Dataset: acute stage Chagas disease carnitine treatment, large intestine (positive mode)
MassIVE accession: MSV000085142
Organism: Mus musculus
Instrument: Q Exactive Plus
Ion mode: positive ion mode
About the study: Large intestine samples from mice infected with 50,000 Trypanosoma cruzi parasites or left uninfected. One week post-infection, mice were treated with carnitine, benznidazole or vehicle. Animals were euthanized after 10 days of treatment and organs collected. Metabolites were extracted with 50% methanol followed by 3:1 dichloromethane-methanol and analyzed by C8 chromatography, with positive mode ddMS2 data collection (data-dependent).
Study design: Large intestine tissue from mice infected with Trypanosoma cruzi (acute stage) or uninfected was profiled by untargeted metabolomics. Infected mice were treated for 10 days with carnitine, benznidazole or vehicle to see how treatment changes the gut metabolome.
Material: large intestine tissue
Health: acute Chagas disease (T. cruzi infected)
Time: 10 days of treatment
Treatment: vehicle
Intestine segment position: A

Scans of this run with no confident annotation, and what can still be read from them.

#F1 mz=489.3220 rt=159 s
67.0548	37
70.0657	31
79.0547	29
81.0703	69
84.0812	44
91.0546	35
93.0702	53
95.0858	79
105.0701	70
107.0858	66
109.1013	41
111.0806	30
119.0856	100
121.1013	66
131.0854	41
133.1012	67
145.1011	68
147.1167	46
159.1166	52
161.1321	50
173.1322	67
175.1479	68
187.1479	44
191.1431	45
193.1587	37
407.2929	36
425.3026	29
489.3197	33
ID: Fragments with one fitting formula: 173.1322 C13H17+, 161.1321 C12H17+, 159.1166 C12H15+, 147.1167 C11H15+, 145.1011 C11H13+, 133.1012 C10H13+, 131.0854 C10H11+, 121.1013 C9H13+, 119.0856 C9H11+, 109.1013 C8H13+, 107.0858 C8H11+, 105.0701 C8H9+, 95.0858 C7H11+, 93.0702 C7H9+, 91.0546 C7H7+, 84.0812 C5H10N+, 81.0703 C6H9+, 79.0547 C6H7+, 70.0657 C4H8N+, 67.0548 C5H7+.

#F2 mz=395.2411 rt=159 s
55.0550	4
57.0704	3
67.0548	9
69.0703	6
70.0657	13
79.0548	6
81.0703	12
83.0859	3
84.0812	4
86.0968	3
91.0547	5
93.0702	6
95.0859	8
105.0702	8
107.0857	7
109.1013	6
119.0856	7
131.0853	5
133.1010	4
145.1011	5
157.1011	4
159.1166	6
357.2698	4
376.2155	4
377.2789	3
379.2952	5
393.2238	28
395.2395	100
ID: Fragments with one fitting formula: 159.1166 C12H15+, 157.1011 C12H13+, 145.1011 C11H13+, 133.1010 C10H13+, 131.0853 C10H11+, 119.0856 C9H11+, 109.1013 C8H13+, 107.0857 C8H11+, 105.0702 C8H9+, 95.0859 C7H11+, 93.0702 C7H9+, 91.0547 C7H7+, 86.0968 C5H12N+, 84.0812 C5H10N+, 83.0859 C6H11+, 81.0703 C6H9+, 79.0548 C6H7+, 70.0657 C4H8N+, 69.0703 C5H9+, 67.0548 C5H7+, 57.0704 C4H9+, 55.0550 C4H7+.

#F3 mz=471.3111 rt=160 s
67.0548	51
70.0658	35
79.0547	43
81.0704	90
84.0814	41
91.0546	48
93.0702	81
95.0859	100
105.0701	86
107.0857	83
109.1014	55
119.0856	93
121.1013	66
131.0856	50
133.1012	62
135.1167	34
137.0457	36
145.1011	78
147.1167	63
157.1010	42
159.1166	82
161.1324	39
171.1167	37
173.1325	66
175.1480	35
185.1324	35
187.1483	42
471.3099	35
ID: Fragments with one fitting formula: 173.1325 C13H17+, 171.1167 C13H15+, 161.1324 C12H17+, 159.1166 C12H15+, 157.1010 C12H13+, 147.1167 C11H15+, 145.1011 C11H13+, 135.1167 C10H15+, 133.1012 C10H13+, 131.0856 C10H11+, 121.1013 C9H13+, 119.0856 C9H11+, 109.1014 C8H13+, 107.0857 C8H11+, 105.0701 C8H9+, 95.0859 C7H11+, 93.0702 C7H9+, 91.0546 C7H7+, 84.0814 C5H10N+, 81.0704 C6H9+, 79.0547 C6H7+, 70.0658 C4H8N+, 67.0548 C5H7+.

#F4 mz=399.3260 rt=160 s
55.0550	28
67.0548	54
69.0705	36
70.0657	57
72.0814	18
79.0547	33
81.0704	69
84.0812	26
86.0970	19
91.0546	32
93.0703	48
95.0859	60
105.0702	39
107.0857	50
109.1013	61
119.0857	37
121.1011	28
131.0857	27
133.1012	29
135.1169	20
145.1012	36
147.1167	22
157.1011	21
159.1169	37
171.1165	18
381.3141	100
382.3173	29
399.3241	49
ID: Fragments with one fitting formula: 171.1165 C13H15+, 159.1169 C12H15+, 157.1011 C12H13+, 147.1167 C11H15+, 145.1012 C11H13+, 135.1169 C10H15+, 133.1012 C10H13+, 131.0857 C10H11+, 121.1011 C9H13+, 119.0857 C9H11+, 109.1013 C8H13+, 107.0857 C8H11+, 105.0702 C8H9+, 95.0859 C7H11+, 93.0703 C7H9+, 91.0546 C7H7+, 86.0970 C5H12N+, 84.0812 C5H10N+, 81.0704 C6H9+, 79.0547 C6H7+, 72.0814 C4H10N+, 70.0657 C4H8N+, 69.0705 C5H9+, 67.0548 C5H7+, 55.0550 C4H7+.

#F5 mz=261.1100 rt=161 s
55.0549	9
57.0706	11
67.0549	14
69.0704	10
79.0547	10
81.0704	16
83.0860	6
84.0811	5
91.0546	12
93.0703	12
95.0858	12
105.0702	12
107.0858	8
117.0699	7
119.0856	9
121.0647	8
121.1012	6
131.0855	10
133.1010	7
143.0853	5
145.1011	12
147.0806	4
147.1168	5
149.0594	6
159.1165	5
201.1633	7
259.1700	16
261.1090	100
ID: Fragments with one fitting formula: 159.1165 C12H15+, 147.1168 C11H15+, 145.1011 C11H13+, 143.0853 C11H11+, 133.1010 C10H13+, 131.0855 C10H11+, 121.1012 C9H13+, 119.0856 C9H11+, 117.0699 C9H9+, 107.0858 C8H11+, 105.0702 C8H9+, 95.0858 C7H11+, 93.0703 C7H9+, 91.0546 C7H7+, 84.0811 C5H10N+, 83.0860 C6H11+, 81.0704 C6H9+, 79.0547 C6H7+, 69.0704 C5H9+, 67.0549 C5H7+, 57.0706 C4H9+, 55.0549 C4H7+.

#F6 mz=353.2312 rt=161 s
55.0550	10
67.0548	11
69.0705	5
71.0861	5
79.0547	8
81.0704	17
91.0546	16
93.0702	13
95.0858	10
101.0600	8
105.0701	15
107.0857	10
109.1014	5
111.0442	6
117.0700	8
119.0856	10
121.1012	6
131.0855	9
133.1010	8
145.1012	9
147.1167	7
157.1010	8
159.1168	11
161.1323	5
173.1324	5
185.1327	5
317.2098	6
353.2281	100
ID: Losses from the precursor: 2 H2O to 317.2098. Ranked ion formulas (unconfirmed): C20H33O5+ (100% of fragment height). Assuming C20H33O5+: fragments: 185.1327 C14H17+, 173.1324 C13H17+, 161.1323 C12H17+, 159.1168 C12H15+, 157.1010 C12H13+, 147.1167 C11H15+, 145.1012 C11H13+, 133.1010 C10H13+, 131.0855 C10H11+, 121.1012 C9H13+, 119.0856 C9H11+, 117.0700 C9H9+, 111.0442 C6H7O2+, 109.1014 C8H13+, 107.0857 C8H11+, 105.0701 C8H9+, 101.0600 C5H9O2+, 95.0858 C7H11+, 93.0702 C7H9+, 91.0546 C7H7+, 81.0704 C6H9+, 79.0547 C6H7+, 71.0861 C5H11+, 69.0705 C5H9+, 67.0548 C5H7+, 55.0550 C4H7+. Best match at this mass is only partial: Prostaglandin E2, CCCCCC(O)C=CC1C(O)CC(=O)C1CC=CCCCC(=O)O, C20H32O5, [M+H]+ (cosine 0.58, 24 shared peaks).

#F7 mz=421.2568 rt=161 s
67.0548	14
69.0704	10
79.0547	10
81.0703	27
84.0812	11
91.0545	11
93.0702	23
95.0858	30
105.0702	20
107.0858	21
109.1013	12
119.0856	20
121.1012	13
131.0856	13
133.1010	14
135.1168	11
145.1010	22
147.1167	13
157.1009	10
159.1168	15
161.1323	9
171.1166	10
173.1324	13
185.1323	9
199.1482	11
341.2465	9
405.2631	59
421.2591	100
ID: Fragments with one fitting formula: 173.1324 C13H17+, 171.1166 C13H15+, 161.1323 C12H17+, 159.1168 C12H15+, 157.1009 C12H13+, 147.1167 C11H15+, 145.1010 C11H13+, 135.1168 C10H15+, 133.1010 C10H13+, 131.0856 C10H11+, 121.1012 C9H13+, 119.0856 C9H11+, 109.1013 C8H13+, 107.0858 C8H11+, 105.0702 C8H9+, 95.0858 C7H11+, 93.0702 C7H9+, 91.0545 C7H7+, 84.0812 C5H10N+, 81.0703 C6H9+, 79.0547 C6H7+, 69.0704 C5H9+, 67.0548 C5H7+.

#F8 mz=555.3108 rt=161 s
55.0550	3
58.0658	5	C3H8N+
60.0815	17	C3H10N+
67.0548	9	C5H7+
69.0704	4	C5H9+
70.0656	6	C4H8N+
79.0547	10	C6H7+
81.0704	9	C6H9+
84.0448	4
84.0812	16	C5H10N+
85.0288	100	C4H5O2+
86.0321	4
86.0968	12	C5H12N+
91.0546	10	C7H7+
93.0703	7	C7H9+
95.0858	5	C7H11+
104.1073	21	C5H14NO+
105.0702	10	C8H9+
107.0857	4
119.0856	9	C9H11+
122.0272	6	C3H8NO2S+
124.9997	4
130.0862	9	C6H12NO2+
133.1013	6	C10H13+
144.1017	7	C7H14NO2+
184.0731	9
333.2052	5	C18H30NaO4+
555.3091	62	C26H48N2NaO7S+ precursor
ID: Tentative composition C26H48N2NaO7S+. Another ion of the same compound would help confirm this.

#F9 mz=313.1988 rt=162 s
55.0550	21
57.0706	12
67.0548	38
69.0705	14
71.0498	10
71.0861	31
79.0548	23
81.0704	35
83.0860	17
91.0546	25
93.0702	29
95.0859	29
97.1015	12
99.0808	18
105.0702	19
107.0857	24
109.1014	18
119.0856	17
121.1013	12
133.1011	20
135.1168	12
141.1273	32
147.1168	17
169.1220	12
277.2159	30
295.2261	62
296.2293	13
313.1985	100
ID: Fragments with one fitting formula: 147.1168 C11H15+, 135.1168 C10H15+, 133.1011 C10H13+, 121.1013 C9H13+, 119.0856 C9H11+, 109.1014 C8H13+, 107.0857 C8H11+, 105.0702 C8H9+, 99.0808 C6H11O+, 97.1015 C7H13+, 95.0859 C7H11+, 93.0702 C7H9+, 91.0546 C7H7+, 83.0860 C6H11+, 81.0704 C6H9+, 79.0548 C6H7+, 71.0861 C5H11+, 71.0498 C4H7O+, 69.0705 C5H9+, 67.0548 C5H7+, 57.0706 C4H9+, 55.0550 C4H7+.

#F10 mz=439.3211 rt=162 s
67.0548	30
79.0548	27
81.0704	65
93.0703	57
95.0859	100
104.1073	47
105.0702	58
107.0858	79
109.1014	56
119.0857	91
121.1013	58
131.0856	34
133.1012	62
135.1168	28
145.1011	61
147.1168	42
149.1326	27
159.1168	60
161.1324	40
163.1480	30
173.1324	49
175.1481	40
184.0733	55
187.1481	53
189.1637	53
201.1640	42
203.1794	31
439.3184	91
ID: Fragments with one fitting formula: 173.1324 C13H17+, 163.1480 C12H19+, 161.1324 C12H17+, 159.1168 C12H15+, 149.1326 C11H17+, 147.1168 C11H15+, 145.1011 C11H13+, 135.1168 C10H15+, 133.1012 C10H13+, 131.0856 C10H11+, 121.1013 C9H13+, 119.0857 C9H11+, 109.1014 C8H13+, 107.0858 C8H11+, 105.0702 C8H9+, 104.1073 C5H14NO+, 95.0859 C7H11+, 93.0703 C7H9+, 81.0704 C6H9+, 79.0548 C6H7+, 67.0548 C5H7+.

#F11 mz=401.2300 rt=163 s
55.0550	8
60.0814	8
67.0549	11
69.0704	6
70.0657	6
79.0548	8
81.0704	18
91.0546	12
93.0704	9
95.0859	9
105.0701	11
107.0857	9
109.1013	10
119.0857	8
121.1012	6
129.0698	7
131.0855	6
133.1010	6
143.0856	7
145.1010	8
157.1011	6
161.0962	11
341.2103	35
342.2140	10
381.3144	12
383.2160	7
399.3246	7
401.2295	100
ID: Losses from the precursor: C2H4O2 to 341.2103. Fragments with one fitting formula: 157.1011 C12H13+, 145.1010 C11H13+, 143.0856 C11H11+, 133.1010 C10H13+, 131.0855 C10H11+, 129.0698 C10H9+, 121.1012 C9H13+, 119.0857 C9H11+, 109.1013 C8H13+, 107.0857 C8H11+, 105.0701 C8H9+, 95.0859 C7H11+, 93.0704 C7H9+, 91.0546 C7H7+, 81.0704 C6H9+, 79.0548 C6H7+, 70.0657 C4H8N+, 69.0704 C5H9+, 67.0549 C5H7+, 60.0814 C3H10N+, 55.0550 C4H7+.

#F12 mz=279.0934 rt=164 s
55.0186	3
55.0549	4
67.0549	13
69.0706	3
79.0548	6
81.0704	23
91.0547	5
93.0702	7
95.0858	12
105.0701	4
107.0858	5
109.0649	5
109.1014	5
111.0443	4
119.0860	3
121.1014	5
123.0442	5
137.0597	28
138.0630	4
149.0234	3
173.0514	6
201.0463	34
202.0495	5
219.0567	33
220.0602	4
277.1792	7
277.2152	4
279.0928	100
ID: [M+H]+ of C18H15OP; best candidate, uncertain: Triphenylphosphine oxide, O=P(c1ccccc1)(c1ccccc1)c1ccccc1.

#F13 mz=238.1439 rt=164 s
67.0548	3
81.0704	3
109.0650	11	C7H9O+ (loss of C6H11NO2)
109.1014	3
119.0857	4	C9H11+ (loss of C4H9NO3)
136.1120	14	C9H14N+ (loss of C4H6O3)
137.0961	5	C9H13O+ (loss of C4H7NO2)
148.0755	4
178.1225	100	C11H16NO+ (loss of C2H4O2)
179.1259	11
238.1434	79	C13H20NO3+ precursor
ID: Ion C13H20NO3+, likely [M+H]+ of C13H19NO3; structure open.

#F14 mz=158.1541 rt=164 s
55.0549	1
57.0706	17	C4H9+ (loss of C5H11NO)
69.0705	2	C5H9+ (loss of C4H11NO)
70.0656	2	C4H8N+ (loss of C5H12O)
72.0813	3	C4H10N+ (loss of C5H10O)
74.9382	4
76.9335	2
91.0545	2
97.0651	2
102.0917	42	C5H12NO+ (loss of C4H8)
103.0951	2
112.1122	2
115.9642	9
116.1070	1
117.0700	1
117.9594	3
129.0698	2
131.0856	2
158.1538	100	C9H20NO+ precursor
ID: Ion C9H20NO+, likely [M+H]+ of C9H19NO; structure open.

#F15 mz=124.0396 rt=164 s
67.0547	1
78.0343	3	C5H4N+ (loss of CH2O2)
79.0547	1
80.0500	12	C5H6N+ (loss of CO2)
81.0533	1
81.0704	2
83.0609	1
84.0448	1
84.9600	1
95.0495	1
96.0447	7	C5H6NO+ (loss of CO)
106.0290	1	C6H4NO+ (loss of H2O)
108.0116	1
124.0394	100	C6H6NO2+ precursor
ID: [M+H]+ of C6H5NO2; best candidate, uncertain: nicotinic acid, O=C(O)c1cccnc1. Class: Pyridines and derivatives.
Possible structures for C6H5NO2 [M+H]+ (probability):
nicotinic acid, O=C(O)c1cccnc1, p=66%
something else, p=34%

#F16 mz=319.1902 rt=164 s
55.0550	37	C4H7+
67.0548	62	C5H7+
69.0705	38	C5H9+
79.0548	36	C6H7+
81.0704	57	C6H9+
91.0546	62	C7H7+
93.0702	53	C7H9+
95.0859	41	C7H11+
105.0702	40	C8H9+
107.0858	32	C8H11+
109.1013	24	C8H13+
117.0701	26	C9H9+
119.0858	27	C9H11+
121.1012	24	C9H13+ (loss of C10H14O4)
129.0699	21	C10H9+ (loss of C9H18O4)
131.0855	32	C10H11+ (loss of C9H16O4)
133.1011	25	C10H13+ (loss of C9H14O4)
143.0857	21	C11H11+ (loss of C8H16O4)
145.1012	26	C11H13+ (loss of C8H14O4)
149.0958	22	C10H13O+ (loss of C9H14O3)
165.0909	100	C10H13O2+ (loss of C9H14O2)
203.1066	34	C13H15O2+ (loss of C6H12O2)
258.1457	22
283.1685	19	C19H23O2+ (loss of 2 H2O)
301.1790	30
301.2150	28
317.2101	36
319.1874	27	C19H27O4+ precursor
ID: Ion C19H27O4+, likely [M+H]+ of C19H26O4; structure open. A better scan would help confirm this.

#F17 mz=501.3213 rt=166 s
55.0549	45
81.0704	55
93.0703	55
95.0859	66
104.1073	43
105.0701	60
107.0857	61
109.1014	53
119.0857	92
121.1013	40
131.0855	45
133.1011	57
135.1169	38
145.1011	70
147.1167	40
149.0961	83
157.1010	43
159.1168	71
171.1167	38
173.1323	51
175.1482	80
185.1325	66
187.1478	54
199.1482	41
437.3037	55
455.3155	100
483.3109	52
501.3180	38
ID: Losses from the precursor: H2O to 483.3109, CH2O2 to 455.3155. Fragments with one fitting formula: 173.1323 C13H17+, 171.1167 C13H15+, 159.1168 C12H15+, 157.1010 C12H13+, 147.1167 C11H15+, 145.1011 C11H13+, 135.1169 C10H15+, 133.1011 C10H13+, 131.0855 C10H11+, 121.1013 C9H13+, 119.0857 C9H11+, 109.1014 C8H13+, 107.0857 C8H11+, 105.0701 C8H9+, 104.1073 C5H14NO+, 95.0859 C7H11+, 93.0703 C7H9+, 81.0704 C6H9+, 55.0549 C4H7+.

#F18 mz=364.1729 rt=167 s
55.0550	8	C4H7+
57.0343	7	C3H5O+
67.0549	15	C5H7+
69.0704	11	C5H9+
70.0656	5	C4H8N+
72.0814	6	C4H10N+
79.0547	13	C6H7+
81.0704	16	C6H9+
83.0861	5	C6H11+
84.0812	5	C5H10N+
91.0546	11	C7H7+
93.0703	15	C7H9+
95.0858	12	C7H11+
105.0702	10	C8H9+
107.0858	12	C8H11+
109.1014	7	C8H13+
119.0857	8	C9H11+
121.1013	5	C9H13+
131.0856	6	C10H11+
133.1013	6	C10H13+
135.1169	5	C10H15+
137.0457	5	C4H9O5+
143.0857	5	C11H11+
145.1013	6	C11H13+
162.1276	8	C11H16N+
180.1380	8	C11H18NO+ (loss of C6H9NaO5)
304.1516	32	C15H23NNaO4+ (loss of C2H4O2)
364.1725	100	C17H27NNaO6+ precursor
ID: Tentative composition C17H27NNaO6+. Another ion of the same compound would help confirm this.

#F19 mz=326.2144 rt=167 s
55.0550	14	C4H7+
57.0706	10	C4H9+
67.0549	28	C5H7+
69.0705	25	C5H9+
72.0814	12	C4H10N+
79.0547	20	C6H7+
81.0704	100	C6H9+
83.0861	10	C6H11+
88.0220	11	C3H6NS+
91.0546	21	C7H7+
93.0703	32	C7H9+
95.0859	54	C7H11+
105.0701	17	C8H9+
107.0857	24	C8H11+
109.1014	27	C8H13+
117.0700	9	C9H9+
119.0857	12	C9H11+
121.1013	28	C9H13+
122.0271	30	C3H8NO2S+
123.1169	16	C9H15+
129.0700	9	C10H9+ (loss of C8H23NO2S)
131.0855	11	C10H11+ (loss of C8H21NO2S)
133.1011	9	C10H13+ (loss of C8H19NO2S)
135.1169	16	C10H15+ (loss of C8H17NO2S)
149.1325	22	C11H17+ (loss of C7H15NO2S)
169.1006	11
324.2411	10
326.2162	9	C18H32NO2S+ precursor
ID: [M+H]+ of C18H31NO2S; best candidate, uncertain: S-farnesylcysteine, CC(C)=CCCC(C)=CCCC(C)=CCSCC(N)C(=O)O. Class: Prenol lipids.
Possible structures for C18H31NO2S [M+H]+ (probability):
S-farnesylcysteine, CC(C)=CCCC(C)=CCCC(C)=CCSCC(N)C(=O)O, p=67%
CC(C)=CCCC(C)=CCCC(C)=CCNC(CS)C(=O)O, p=8%
something else, p=25%
